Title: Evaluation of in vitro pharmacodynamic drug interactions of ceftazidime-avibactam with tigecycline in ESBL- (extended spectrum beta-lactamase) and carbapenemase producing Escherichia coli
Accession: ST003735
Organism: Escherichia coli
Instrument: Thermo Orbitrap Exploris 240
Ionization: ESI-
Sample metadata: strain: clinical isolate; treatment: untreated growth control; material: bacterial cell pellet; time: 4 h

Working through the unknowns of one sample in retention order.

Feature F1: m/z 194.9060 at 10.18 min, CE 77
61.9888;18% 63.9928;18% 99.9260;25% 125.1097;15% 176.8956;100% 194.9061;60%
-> Reads as inorganic or metal-containing ion. A better scan would help confirm this.

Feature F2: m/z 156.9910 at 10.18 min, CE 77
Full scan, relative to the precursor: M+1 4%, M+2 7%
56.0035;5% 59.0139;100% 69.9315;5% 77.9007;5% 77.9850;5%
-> Neutral losses: H3PO4 to 59.0139.

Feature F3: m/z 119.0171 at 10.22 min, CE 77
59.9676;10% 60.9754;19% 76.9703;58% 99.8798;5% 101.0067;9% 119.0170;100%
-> Assigned ions: 76.9703 CHO2S-, 60.9754 CHOS-. Best ion formula, uncertain: C4H7O2S-. Likely class: Sulfonyls.

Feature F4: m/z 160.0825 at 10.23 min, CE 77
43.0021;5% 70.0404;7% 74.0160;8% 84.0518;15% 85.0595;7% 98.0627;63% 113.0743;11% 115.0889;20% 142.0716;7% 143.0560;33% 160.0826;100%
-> Neutral losses: NH3 to 143.0560, H2O to 142.0716.

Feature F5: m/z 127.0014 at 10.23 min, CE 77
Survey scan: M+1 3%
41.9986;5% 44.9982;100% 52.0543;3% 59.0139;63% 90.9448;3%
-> Probably not a sample metabolite as such: salt cluster ion, C3H4O4Na-.

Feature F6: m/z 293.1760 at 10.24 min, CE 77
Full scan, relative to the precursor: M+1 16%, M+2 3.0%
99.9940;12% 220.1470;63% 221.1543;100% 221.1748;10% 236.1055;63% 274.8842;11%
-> Tentative formulas, best first: C17H25O4- 0.84.

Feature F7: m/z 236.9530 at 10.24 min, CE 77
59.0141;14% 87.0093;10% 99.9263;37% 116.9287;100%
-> Reads as inorganic or metal-containing ion. A better scan would help confirm this.

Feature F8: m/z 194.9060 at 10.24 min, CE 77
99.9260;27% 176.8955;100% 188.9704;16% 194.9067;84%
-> Reads as inorganic or metal-containing ion. A better scan would help confirm this.

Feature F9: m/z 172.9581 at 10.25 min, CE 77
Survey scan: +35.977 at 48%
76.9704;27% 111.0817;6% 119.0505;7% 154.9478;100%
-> Reads as inorganic or metal-containing ion.

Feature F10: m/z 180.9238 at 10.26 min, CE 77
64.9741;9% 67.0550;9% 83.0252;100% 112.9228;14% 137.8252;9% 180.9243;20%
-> Unknown.

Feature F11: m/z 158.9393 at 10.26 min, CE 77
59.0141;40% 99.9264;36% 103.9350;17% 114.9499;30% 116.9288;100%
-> Reads as inorganic or metal-containing ion.

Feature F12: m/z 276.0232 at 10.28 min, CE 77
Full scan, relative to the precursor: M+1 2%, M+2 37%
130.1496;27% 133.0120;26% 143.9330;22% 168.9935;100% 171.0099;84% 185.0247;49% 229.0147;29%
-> Tentative formulas, best first: C14H8ClFNO2- 0.33.

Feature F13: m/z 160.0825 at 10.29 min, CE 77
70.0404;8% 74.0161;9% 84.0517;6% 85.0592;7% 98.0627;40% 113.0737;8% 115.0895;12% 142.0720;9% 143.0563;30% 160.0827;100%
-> Neutral losses: NH3 to 143.0563, H2O to 142.0720.

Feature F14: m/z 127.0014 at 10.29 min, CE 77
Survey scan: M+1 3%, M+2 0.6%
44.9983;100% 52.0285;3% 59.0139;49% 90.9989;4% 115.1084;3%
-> Probably not a sample metabolite as such: salt cluster ion, C3H4O4Na-. A better scan would help confirm this.

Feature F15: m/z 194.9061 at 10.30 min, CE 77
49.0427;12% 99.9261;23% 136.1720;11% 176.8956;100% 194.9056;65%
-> Reads as inorganic or metal-containing ion.

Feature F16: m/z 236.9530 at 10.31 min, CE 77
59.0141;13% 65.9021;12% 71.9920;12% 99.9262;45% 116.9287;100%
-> Reads as inorganic or metal-containing ion. A better scan would help confirm this.

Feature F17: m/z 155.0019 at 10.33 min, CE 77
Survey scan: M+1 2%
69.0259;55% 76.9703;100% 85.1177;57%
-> Best ion formula, uncertain: C3H7O5S-.

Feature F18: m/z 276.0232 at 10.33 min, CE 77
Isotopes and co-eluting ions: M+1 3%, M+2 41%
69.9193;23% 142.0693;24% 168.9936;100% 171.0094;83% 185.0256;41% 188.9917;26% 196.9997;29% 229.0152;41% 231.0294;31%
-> Tentative formulas, best first: C14H8ClFNO2- 0.35.

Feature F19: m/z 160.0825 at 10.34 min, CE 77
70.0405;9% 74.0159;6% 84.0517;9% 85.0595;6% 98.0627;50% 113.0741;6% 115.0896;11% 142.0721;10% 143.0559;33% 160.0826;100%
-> Neutral losses: NH3 to 143.0559, H2O to 142.0721.
